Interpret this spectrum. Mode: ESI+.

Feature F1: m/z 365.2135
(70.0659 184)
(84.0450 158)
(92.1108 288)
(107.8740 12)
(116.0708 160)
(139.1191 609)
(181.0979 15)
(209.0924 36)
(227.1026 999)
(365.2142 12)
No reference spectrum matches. No confident formula. Low-mass fragments fit 116.0708 C5H10NO2+, 84.0450 C4H6NO+, 70.0659 C4H8N+. tR 7.7 min.

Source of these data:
Sample origin: Homo sapiens
Mass spectrometer: Thermo Q Exactive HF hybrid Orbitrap
Preparation in this study: Stool polar metabolite extraction at 10 mg/mL; HILIC (SeQuant ZIC-pHILIC) LC-MS/MS on Thermo Q Exactive HF with data-dependent acquisition.
Run details: clinical group: not peanut allergic (tolerant); material: feces; time: infancy; allergic infant: Tolerant infant; chromatography: HILIC; SeQuant ZIC-pHILIC (150 x 2.1 mm,5um)
Data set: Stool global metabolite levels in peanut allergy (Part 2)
